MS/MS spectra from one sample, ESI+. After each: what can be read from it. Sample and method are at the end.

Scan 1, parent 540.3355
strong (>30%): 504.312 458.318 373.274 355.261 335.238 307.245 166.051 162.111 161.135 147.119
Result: Neutral losses: 2 H2O to 504.312. Assigned ions: 504.312 C29H46NO4S+, 355.261 C24H35O2+, 147.119 C8H19S+. Best ion formula, uncertain: C29H50NO6S+. Eluted at 6.8 min.

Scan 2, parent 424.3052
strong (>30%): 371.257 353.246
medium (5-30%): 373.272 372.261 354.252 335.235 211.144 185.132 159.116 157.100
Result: Main product ions: 371.257 C24H35O3+, 353.246 C24H33O2+, 335.235 C24H31O+, 159.116 C12H15+. Likely 3-Dehydrocholic acid, CC(CCC(=O)O)C1CCC2C3C(O)CC4CC(=O)CCC4(C)C3CC(O)C12C or a close isomer (C24H38O5, [M+NH4]+). Class: Steroids and steroid derivatives. Eluted at 7.0 min.
Structure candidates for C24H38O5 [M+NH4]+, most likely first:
  38% 3-Dehydrocholic acid, CC(CCC(=O)O)C1CCC2C3C(O)CC4CC(=O)CCC4(C)C3CC(O)C12C
  62% not listed

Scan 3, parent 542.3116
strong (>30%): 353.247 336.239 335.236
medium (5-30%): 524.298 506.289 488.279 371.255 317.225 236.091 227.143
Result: Neutral losses: H2O to 524.298, 2 H2O to 506.289, 3 H2O to 488.279. Tentative formulas, best first: C31H44NO7+ (92% of fragment height). Under C31H44NO7+: main product ions: 353.247 C24H33O2+, 335.236 C24H31O+, 317.225 C24H29+. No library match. Eluted at 7.0 min.

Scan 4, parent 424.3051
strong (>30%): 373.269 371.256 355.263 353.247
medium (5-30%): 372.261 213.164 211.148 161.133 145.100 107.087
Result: Fragments: 371.256 C24H35O3+, 353.247 C24H33O2+, 213.164 C16H21+. Tentatively 3-alpha-7-beta-12-keto, CC(CCC(=O)O)C1CCC2C3C(O)CC4CC(O)CCC4(C)C3CC(=O)C12C or a related isomer (C24H38O5, [M+NH4]+). Eluted at 7.0 min.
Structure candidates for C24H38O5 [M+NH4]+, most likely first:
  39% 3-alpha-7-beta-12-keto, CC(CCC(=O)O)C1CCC2C3C(O)CC4CC(O)CCC4(C)C3CC(=O)C12C
  11% 6alpha,7alpha-Dihydroxy-3-oxo-5beta-cholan-24-oic Acid, CC(CCC(=O)O)C1CCC2C3C(O)C(O)C4CC(=O)CCC4(C)C3CCC12C
  5% 6beta,12alpha-Dihydroxy-3-oxo-5beta-cholan-24-oic Acid, CC(CCC(=O)O)C1CCC2C3CC(O)C4CC(=O)CCC4(C)C3CC(O)C12C
  4% CC(CCC(=O)O)C1CCC2C3CCC4CC(O)CC(=O)C4(C)C3CC(O)C12C
  3% CC(CCC(=O)O)C1CCC2C3OC(=O)CC4CC(O)CCC4(C)C3CCC12C
  38% not listed

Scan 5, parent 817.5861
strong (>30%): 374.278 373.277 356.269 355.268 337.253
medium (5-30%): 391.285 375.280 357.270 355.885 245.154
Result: Fragments: 337.253 C24H33O+, 245.154 C16H21O2+. The ion is C48H81O10+. Eluted at 7.1 min.

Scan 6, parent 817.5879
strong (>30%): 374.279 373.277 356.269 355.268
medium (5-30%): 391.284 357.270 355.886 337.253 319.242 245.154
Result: Fragments: 337.253 C24H33O+, 319.242 C24H31+, 245.154 C16H21O2+. The ion is C48H81O10+. Eluted at 7.1 min.
Structure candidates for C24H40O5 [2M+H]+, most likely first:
  30% cholic acid, CC(CCC(=O)O)C1CCC2C3C(O)CC4CC(O)CCC4(C)C3CC(O)C12C
  70% not listed

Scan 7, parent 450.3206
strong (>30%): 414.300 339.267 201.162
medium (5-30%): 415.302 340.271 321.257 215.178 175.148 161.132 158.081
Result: Neutral losses: 2 H2O to 414.300. Fragments: 414.300 C26H40NO3+, 339.267 C24H35O+, 321.257 C24H33+, 215.178 C16H23+, 201.162 C15H21+, 158.081 C7H12NO3+. [M+H]+ of C26H43NO5, probably Glycoursodeoxycholic acid, CC(CCC(=O)NCC(=O)O)C1CCC2C3C(O)CC4CC(O)CCC4(C)C3CCC12C. Eluted at 7.2 min.
Structure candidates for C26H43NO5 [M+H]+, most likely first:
  83% Glycoursodeoxycholic acid, CC(CCC(=O)NCC(=O)O)C1CCC2C3C(O)CC4CC(O)CCC4(C)C3CCC12C
  3% glycodeoxycholic acid, CC(CCC(=O)NCC(=O)O)C1CCC2C3CCC4CC(O)CCC4(C)C3CC(O)C12C
  14% not listed

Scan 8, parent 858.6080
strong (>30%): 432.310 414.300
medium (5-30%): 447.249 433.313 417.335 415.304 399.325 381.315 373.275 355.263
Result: Best ion formula, uncertain: C50H84NO10+. Another ion of the same compound would help confirm this. Eluted at 7.3 min.

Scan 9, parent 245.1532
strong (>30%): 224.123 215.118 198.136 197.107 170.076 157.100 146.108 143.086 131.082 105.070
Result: Peaks explained: 157.100 C12H13+, 105.070 C8H9+. Best ion formula, uncertain: C16H21O2+. Much of the strong signal is not assigned to this ion. Eluted at 7.3 min.

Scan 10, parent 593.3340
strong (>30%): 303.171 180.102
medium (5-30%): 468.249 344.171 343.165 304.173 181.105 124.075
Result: [M+H]+ of C33H44N4O6; best candidate, uncertain: Urobilinogen, CCC1=C(C)C(Cc2[nH]c(Cc3[nH]c(CC4NC(=O)C(C)=C4CC)c(C)c3CCC(=O)O)c(CCC(=O)O)c2C)NC1=O. Eluted at 7.4 min.
Structure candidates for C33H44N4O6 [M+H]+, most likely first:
  69% Urobilinogen, CCC1=C(C)C(Cc2[nH]c(Cc3[nH]c(CC4NC(=O)C(C)=C4CC)c(C)c3CCC(=O)O)c(CCC(=O)O)c2C)NC1=O
  6% CCC1=C(C)C(Cc2[nH]c(Cc3[nH]c(CC4NC(=O)C(CC)=C4C)c(C)c3CCC(=O)O)c(CCC(=O)O)c2C)NC1=O
  25% not listed

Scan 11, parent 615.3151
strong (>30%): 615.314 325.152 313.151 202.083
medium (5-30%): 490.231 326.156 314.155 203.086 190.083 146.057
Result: Fragments: 202.083 C10H13NNaO2+, 146.057 C7H9NNaO+. [M+Na]+ of C33H44N4O6, probably Urobilinogen, CCC1=C(C)C(Cc2[nH]c(Cc3[nH]c(CC4NC(=O)C(C)=C4CC)c(C)c3CCC(=O)O)c(CCC(=O)O)c2C)NC1=O. Eluted at 7.4 min.
Structure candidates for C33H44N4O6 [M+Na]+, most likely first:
  72% Urobilinogen, CCC1=C(C)C(Cc2[nH]c(Cc3[nH]c(CC4NC(=O)C(C)=C4CC)c(C)c3CCC(=O)O)c(CCC(=O)O)c2C)NC1=O
  8% CCC1=C(C)C(Cc2[nH]c(Cc3[nH]c(CC4NC(=O)C(CC)=C4C)c(C)c3CCC(=O)O)c(CCC(=O)O)c2C)NC1=O
  20% not listed

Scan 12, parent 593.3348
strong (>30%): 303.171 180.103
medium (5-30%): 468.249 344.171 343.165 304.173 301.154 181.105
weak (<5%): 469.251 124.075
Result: Main product ions: 468.249 C26H34N3O5+, 343.165 C19H23N2O4+, 303.171 C17H23N2O3+, 301.154 C17H21N2O3+. The ion is C33H45N4O6+. Eluted at 7.4 min.

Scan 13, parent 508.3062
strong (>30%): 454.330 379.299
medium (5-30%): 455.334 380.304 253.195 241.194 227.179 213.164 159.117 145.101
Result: By mass alone: 159.117 C12H15+, 145.101 C11H13+. Formula: undetermined. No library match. Eluted at 7.5 min.

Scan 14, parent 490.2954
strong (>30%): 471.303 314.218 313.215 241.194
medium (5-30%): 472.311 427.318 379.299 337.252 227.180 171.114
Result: Formula: undetermined. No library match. Eluted at 7.5 min.

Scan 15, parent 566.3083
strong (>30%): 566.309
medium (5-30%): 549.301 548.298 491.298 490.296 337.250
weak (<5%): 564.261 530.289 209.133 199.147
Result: Neutral losses: H2O to 548.298. Fragments: 548.298 C31H43NNaO6+, 490.296 C31H40NO4+. Ion C31H45NNaO7+, likely [M+Na]+ of C31H45NO7; structure open. Eluted at 7.5 min.
Structure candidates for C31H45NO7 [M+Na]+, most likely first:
  17% CC(CCC(=O)Nc1ccc(O)c(C(=O)O)c1)C1CCC2C3C(O)CC4CC(O)CCC4(C)C3CC(O)C12C (in silico)
  83% not listed

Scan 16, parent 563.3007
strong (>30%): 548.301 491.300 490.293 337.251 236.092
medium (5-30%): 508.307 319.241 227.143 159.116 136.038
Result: By mass alone: 159.116 C12H15+. Formula: undetermined. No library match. Eluted at 7.6 min.

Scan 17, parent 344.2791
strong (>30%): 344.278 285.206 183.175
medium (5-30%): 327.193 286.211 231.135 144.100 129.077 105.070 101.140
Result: Neutral losses: C3H9N to 285.206. Assigned ions: 285.206 C16H29O4+, 183.175 C12H23O+, 105.070 C8H9+. The ion is C19H38NO4+. Eluted at 7.6 min.

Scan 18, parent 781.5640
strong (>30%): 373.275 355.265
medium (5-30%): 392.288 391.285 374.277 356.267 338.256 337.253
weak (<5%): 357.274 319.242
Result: Fragment formulas: 391.285 C24H39O4+, 373.275 C24H37O3+, 337.253 C24H33O+. The ion is C48H77O8+. Eluted at 7.7 min.

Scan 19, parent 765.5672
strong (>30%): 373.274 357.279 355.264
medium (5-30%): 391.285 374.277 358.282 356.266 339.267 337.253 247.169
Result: Assigned ions: 373.274 C24H37O3+, 357.279 C24H37O2+, 355.264 C24H35O2+. Best ion formula, uncertain: C48H77O7+. Eluted at 7.7 min.

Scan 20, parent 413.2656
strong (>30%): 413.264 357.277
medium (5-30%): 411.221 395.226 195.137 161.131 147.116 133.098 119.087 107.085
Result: Fragments: 195.137 C12H19O2+, 147.116 C11H15+, 107.085 C8H11+. Ion C24H38NaO4+, likely [M+Na]+ of C24H38O4; structure open. Eluted at 7.8 min.

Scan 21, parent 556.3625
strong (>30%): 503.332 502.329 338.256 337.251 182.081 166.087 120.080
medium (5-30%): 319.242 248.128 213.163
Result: Neutral losses: 3 H2O to 502.329. Fragment formulas: 337.251 C24H33O+, 182.081 C9H12NO3+, 166.087 C9H12NO2+. Ion C33H50NO6+, likely [M+H]+ of C33H49NO6; structure open. Eluted at 7.8 min.
Structure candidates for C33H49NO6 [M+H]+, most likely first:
  26% Phe-CA, CC(CCC(=O)NC(Cc1ccccc1)C(=O)O)C1CCC2C3C(O)CC4CC(O)CCC4(C)C3CC(O)C12C
  12% Tyr-HDCA, CC(CCC(=O)NC(Cc1ccc(O)cc1)C(=O)O)C1CCC2C3CC(O)C4CC(O)CCC4(C)C3CCC12C (in silico)
  62% not listed

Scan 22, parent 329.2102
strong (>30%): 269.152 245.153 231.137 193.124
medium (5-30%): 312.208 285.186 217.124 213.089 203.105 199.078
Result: Peaks explained: 269.152 C18H21O2+, 245.153 C16H21O2+, 231.137 C15H19O2+, 203.105 C13H15O2+. The ion is C21H29O3+. Eluted at 7.8 min.

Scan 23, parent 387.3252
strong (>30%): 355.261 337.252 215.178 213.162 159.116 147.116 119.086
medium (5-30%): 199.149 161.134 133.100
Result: The ion is C26H43O2+. Class: Steroids and steroid derivatives. A better scan would help confirm this. Eluted at 7.9 min.
Structure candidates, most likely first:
  5% CC(O)C(O)CCC(C)C1CCC2C3C(O)CC4CC(O)CCC4(C)C3CCC12C as [M+H-2H2O]+ (in silico)
  4% CC(=O)C(C)CC(C)C1CCC2C3C(O)CC4CC(O)CCC4(C)C3CCC12C as [M+H-H2O]+
  4% CC(CCC(O)CCO)C1CCC2C3C(O)CC4CC(O)CCC4(C)C3CCC12C as [M+H-2H2O]+ (in silico)
  87% not listed

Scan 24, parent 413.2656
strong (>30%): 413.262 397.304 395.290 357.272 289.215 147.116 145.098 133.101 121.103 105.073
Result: Fragments: 289.215 C19H29O2+, 133.101 C10H13+. Ion C24H38NaO4+, likely [M+Na]+ of C24H38O4; structure open. Eluted at 7.9 min.

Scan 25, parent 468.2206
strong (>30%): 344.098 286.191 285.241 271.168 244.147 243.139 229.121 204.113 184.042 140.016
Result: Formula: undetermined. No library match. Eluted at 7.9 min.

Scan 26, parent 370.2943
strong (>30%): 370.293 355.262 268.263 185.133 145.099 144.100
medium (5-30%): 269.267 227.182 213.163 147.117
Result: Best ion formula, uncertain: C21H40NO4+. A better scan would help confirm this. Much of the strong signal is not assigned to this ion. Eluted at 8.0 min.

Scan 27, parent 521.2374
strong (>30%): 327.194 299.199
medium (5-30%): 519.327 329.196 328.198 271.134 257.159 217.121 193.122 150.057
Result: Fragments: 327.194 C21H27O3+, 299.199 C20H27O2+, 217.121 C14H17O2+, 193.122 C12H17O2+. Ion C27H37O10+, likely [M+H]+ of C27H36O10; structure open. Eluted at 8.0 min.
Structure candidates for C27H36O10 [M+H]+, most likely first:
  34% CCCCCc1cc(O)c2c(c1)OC(C)(C)C1CCC(C(=O)OC3OC(C(=O)O)C(O)C(O)C3O)=CC21
  66% not listed

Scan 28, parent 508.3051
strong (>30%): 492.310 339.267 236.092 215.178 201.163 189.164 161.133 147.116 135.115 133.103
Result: By mass alone: 147.116 C11H15+. Formula: undetermined. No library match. Eluted at 8.1 min.

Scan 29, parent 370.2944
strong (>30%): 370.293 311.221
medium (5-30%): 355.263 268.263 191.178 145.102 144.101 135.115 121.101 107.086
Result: Neutral losses: C3H9N to 311.221. Peaks explained: 311.221 C18H31O4+, 144.101 C7H14NO2+. Best ion formula, uncertain: C21H40NO4+. Eluted at 8.1 min.

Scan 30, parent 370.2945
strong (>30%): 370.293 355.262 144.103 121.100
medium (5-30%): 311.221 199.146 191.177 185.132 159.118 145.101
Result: Neutral losses: C3H9N to 311.221. Fragments: 311.221 C18H31O4+, 145.101 C11H13+, 121.100 C9H13+. Best ion formula, uncertain: C21H40NO4+. Eluted at 8.1 min.

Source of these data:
The study covers: Homo sapiens, Rattus norvegicus
MS platform: maXis
Preparation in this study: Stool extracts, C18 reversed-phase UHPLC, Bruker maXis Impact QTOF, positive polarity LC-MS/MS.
Material: stool
Method: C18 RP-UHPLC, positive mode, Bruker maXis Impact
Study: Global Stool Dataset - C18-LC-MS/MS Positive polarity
